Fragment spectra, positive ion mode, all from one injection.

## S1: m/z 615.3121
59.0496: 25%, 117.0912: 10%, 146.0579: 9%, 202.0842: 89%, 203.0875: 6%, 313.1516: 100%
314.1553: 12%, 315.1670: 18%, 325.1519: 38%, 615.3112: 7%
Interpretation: Tentatively Urobilinogen, CCC1=C(C)C(Cc2[nH]c(Cc3[nH]c(CC4NC(=O)C(C)=C4CC)c(C)c3CCC(=O)O)c(CCC(=O)O)c2C)NC1=O (C33H44N4O6, [M+Na]+). Class: Tetrapyrroles and derivatives. tR 271 s.
Chance of each structure for C33H44N4O6 [M+Na]+: Urobilinogen, CCC1=C(C)C(Cc2[nH]c(Cc3[nH]c(CC4NC(=O)C(C)=C4CC)c(C)c3CCC(=O)O)c(CCC(=O)O)c2C)NC1=O: 0.55; CCC1=C(C)C(Cc2[nH]c(Cc3[nH]c(CC4NC(=O)C(CC)=C4C)c(C)c3CCC(=O)O)c(CCC(=O)O)c2C)NC1=O: 0.16; none of these: 0.29
Peak formulas, by exact mass: 59.0496: C3H7O+; 117.0912: C6H13O2+; 146.0579: C7H9NNaO+; 202.0842: C10H13NNaO2+; 615.3112: C33H44N4NaO6+ precursor

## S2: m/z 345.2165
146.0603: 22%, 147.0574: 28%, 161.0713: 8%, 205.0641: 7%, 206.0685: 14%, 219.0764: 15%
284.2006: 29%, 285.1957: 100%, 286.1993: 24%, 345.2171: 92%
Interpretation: Likely formula C20H28N2O3 ([M+H]+, ion C20H29N2O3+). tR 270 s.
Peak formulas, by exact mass: 146.0603: C9H8NO+; 161.0713: C9H9N2O+; 206.0685: C10H10N2O3+•; 219.0764: C11H11N2O3+; 284.2006: C19H26NO+; 285.1957: C18H25N2O+; 345.2171: C20H29N2O3+ precursor

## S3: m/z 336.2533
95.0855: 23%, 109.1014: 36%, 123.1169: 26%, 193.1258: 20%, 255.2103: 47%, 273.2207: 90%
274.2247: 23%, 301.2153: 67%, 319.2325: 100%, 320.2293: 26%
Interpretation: Likely formula C20H30O3 ([M+NH4]+, ion C20H34NO3+). Class: Prenol lipids. tR 270 s.
Chance of each structure for C20H30O3 [M+NH4]+: Isosteviol, CC12CCC3C(CCC4C(C)(C(=O)O)CCCC34C)(CC1=O)C2: 0.45; CC(C)C1=CC2(O)CCC3C(C)(C)CCCC34C(=O)OC24CC1: 0.05; none of these: 0.50
Peak formulas, by exact mass: 95.0855: C7H11+; 109.1014: C8H13+; 123.1169: C9H15+; 255.2103: C19H27+; 273.2207: C19H29O+; 301.2153: C20H29O2+

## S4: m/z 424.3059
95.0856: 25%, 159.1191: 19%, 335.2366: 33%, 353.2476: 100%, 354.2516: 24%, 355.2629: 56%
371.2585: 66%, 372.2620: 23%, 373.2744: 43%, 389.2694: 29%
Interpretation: Likely formula C24H38O5 ([M+NH4]+, ion C24H42NO5+). Class: Steroids and steroid derivatives. tR 271 s.
Chance of each structure for C24H38O5 [M+NH4]+: 3-alpha-7-beta-12-keto, CC(CCC(=O)O)C1CCC2C3C(O)CC4CC(O)CCC4(C)C3CC(=O)C12C: 0.30; CC(CCC(=O)O)C1CCC2C3CCC4CC(O)CC(=O)C4(C)C3CC(O)C12C: 0.07; 6beta,12alpha-Dihydroxy-3-oxo-5beta-cholan-24-oic Acid, CC(CCC(=O)O)C1CCC2C3CC(O)C4CC(=O)CCC4(C)C3CC(O)C12C: 0.05; CC(CCC(=O)O)C1CCC2C3C(O)CC4CC(O)CCC4(C)C3C(=O)CC12C: 0.04; 3alpha,12beta-Dihydroxy-11-oxo-5beta-cholan-24-oic Acid, CC(CCC(=O)O)C1CCC2C3CCC4CC(O)CCC4(C)C3C(=O)C(O)C12C: 0.04; none of these: 0.50
Peak formulas, by exact mass: 95.0856: C7H11+; 335.2366: C24H31O+; 353.2476: C24H33O2+; 371.2585: C24H35O3+; 389.2694: C24H37O4+

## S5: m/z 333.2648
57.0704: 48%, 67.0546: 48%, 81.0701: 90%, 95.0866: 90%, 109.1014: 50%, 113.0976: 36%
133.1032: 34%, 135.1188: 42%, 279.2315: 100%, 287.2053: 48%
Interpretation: Likely formula C18H36O5 ([M+H]+, ion C18H37O5+). tR 268 s.
Chance of each structure for C18H36O5 [M+H]+: 9,11,12-trihydroxyoctadecanoic acid, CCCCCCC(O)C(O)CC(O)CCCCCCCC(=O)O: 0.09; 10,11,12-trihydroxyoctadecanoic acid, CCCCCCC(O)C(O)C(O)CCCCCCCCC(=O)O: 0.06; 9,10,12-trihydroxyoctadecanoic acid, CCCCCCC(O)CC(O)C(O)CCCCCCCC(=O)O: 0.05; none of these: 0.80
Peak formulas, by exact mass: 57.0704: C4H9+; 67.0546: C5H7+; 81.0701: C6H9+; 95.0866: C7H11+; 109.1014: C8H13+; 279.2315: C18H31O2+

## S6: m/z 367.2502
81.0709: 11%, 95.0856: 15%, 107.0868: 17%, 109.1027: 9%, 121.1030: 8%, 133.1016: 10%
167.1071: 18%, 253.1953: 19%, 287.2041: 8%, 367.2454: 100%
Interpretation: Best ion formula, uncertain: C21H35O5+. This scan alone may not settle the call. tR 271 s.

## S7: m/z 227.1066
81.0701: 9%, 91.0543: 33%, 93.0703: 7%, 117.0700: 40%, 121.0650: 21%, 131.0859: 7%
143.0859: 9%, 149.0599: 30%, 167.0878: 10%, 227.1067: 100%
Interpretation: Tentatively Pinosylvin methyl ether, COc1cc(O)cc(C=Cc2ccccc2)c1 (C15H14O2, [M+H]+). tR 269 s.
Chance of each structure for C15H14O2 [M+H]+: Pinosylvin methyl ether, COc1cc(O)cc(C=Cc2ccccc2)c1: 0.63; C=C1C(OC)=CC(=O)C1C=Cc1ccccc1: 0.04; 5-methoxy-2-[(E)-2-phenylethenyl]phenol, COc1ccc(C=Cc2ccccc2)c(O)c1: 0.03; none of these: 0.30
Peak formulas, by exact mass: 81.0701: C6H9+; 91.0543: C7H7+; 93.0703: C7H9+; 117.0700: C9H9+; 121.0650: C8H9O+; 131.0859: C10H11+; 143.0859: C11H11+; 149.0599: C9H9O2+; 227.1067: C15H15O2+ precursor

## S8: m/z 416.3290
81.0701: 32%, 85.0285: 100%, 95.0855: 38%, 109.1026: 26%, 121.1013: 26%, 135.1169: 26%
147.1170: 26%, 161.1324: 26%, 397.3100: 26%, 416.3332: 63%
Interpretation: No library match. Formula: undetermined. Fragments with one fitting formula: 161.1324 C12H17+, 147.1170 C11H15+, 135.1169 C10H15+, 121.1013 C9H13+, 95.0855 C7H11+, 85.0285 C4H5O2+, 81.0701 C6H9+. tR 270 s.

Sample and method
Organism or sample type: Mus musculus
MS platform: Q-Exactive
Preparation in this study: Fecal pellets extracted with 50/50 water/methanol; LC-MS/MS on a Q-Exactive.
This injection: dose: 8 weeks; cage: 3; setting: On counter; time: collection 17; medium: high-fat diet; material: feces; genotype: LDLR knockout; treatment: room air control; extract: 50/50 water/methanol; latitude and longitude as deposited: 32.84 N, 117.26 W
Data set: Mouse Fecal Metabolites
MassIVE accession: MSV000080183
